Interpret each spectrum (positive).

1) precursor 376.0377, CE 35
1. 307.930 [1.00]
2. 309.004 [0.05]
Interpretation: Reads as inorganic or metal-containing ion. This scan alone may not settle the call. It comes off at 10.8 min.

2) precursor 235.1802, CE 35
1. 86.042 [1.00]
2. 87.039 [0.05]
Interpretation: Tentative composition C14H23N2O+. Some main peaks are unassigned, so the spectrum may be mixed. It comes off at 10.8 min.

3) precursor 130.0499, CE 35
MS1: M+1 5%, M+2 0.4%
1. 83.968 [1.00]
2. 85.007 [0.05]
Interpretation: Tentative composition C5H8NO3+. Some main peaks are unassigned, so the spectrum may be mixed. It comes off at 10.8 min.

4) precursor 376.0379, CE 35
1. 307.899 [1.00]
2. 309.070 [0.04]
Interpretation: Reads as inorganic or metal-containing ion. This scan alone may not settle the call. It comes off at 10.8 min.

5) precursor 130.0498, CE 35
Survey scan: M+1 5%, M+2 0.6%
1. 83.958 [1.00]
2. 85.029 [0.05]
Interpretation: Tentative composition C5H8NO3+. This scan alone may not settle the call. Some main peaks are unassigned, so the spectrum may be mixed. It comes off at 10.8 min.

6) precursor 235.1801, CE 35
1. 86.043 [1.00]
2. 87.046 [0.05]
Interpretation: Tentative composition C14H23N2O+. Some main peaks are unassigned, so the spectrum may be mixed. It comes off at 10.8 min.

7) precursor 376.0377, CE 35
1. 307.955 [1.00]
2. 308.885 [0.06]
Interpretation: Reads as inorganic or metal-containing ion. This scan alone may not settle the call. It comes off at 10.8 min.

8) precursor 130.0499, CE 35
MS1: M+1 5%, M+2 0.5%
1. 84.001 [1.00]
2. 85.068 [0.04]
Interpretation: Tentative composition C5H8NO3+. This scan alone may not settle the call. Some main peaks are unassigned, so the spectrum may be mixed. It comes off at 10.9 min.

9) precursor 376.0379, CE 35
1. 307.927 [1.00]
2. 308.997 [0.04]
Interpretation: Reads as inorganic or metal-containing ion. This scan alone may not settle the call. It comes off at 10.9 min.

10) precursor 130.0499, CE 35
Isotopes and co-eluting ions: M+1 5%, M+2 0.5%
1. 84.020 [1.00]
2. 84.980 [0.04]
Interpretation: Tentative composition C5H8NO3+. This scan alone may not settle the call. It comes off at 10.9 min.

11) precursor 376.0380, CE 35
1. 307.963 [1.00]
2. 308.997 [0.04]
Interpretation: Reads as inorganic or metal-containing ion. This scan alone may not settle the call. It comes off at 10.9 min.

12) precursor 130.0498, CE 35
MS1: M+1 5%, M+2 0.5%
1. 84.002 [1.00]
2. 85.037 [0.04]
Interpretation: Tentative composition C5H8NO3+. This scan alone may not settle the call. Some main peaks are unassigned, so the spectrum may be mixed. It comes off at 10.9 min.

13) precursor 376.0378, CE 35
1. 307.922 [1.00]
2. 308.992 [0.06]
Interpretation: Tentative composition C15H17Cl3N3O2+. This scan alone may not settle the call. Some main peaks are unassigned, so the spectrum may be mixed. It comes off at 10.9 min.

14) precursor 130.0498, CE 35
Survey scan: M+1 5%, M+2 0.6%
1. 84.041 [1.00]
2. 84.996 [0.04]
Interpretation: Tentative composition C5H8NO3+. It comes off at 10.9 min.

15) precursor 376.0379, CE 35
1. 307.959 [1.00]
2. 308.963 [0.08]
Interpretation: Tentative composition C15H17Cl3N3O2+. This scan alone may not settle the call. Some main peaks are unassigned, so the spectrum may be mixed. It comes off at 11.0 min.

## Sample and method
Organism listed for the study: Cucurbita maxima
Acquired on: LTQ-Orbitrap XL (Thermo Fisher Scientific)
Sample metadata: tissue: fruit; isolate: KDRI2022_SE67_CM0001; treatment: boiled
Data set: LC-MS analysis of boiled squash
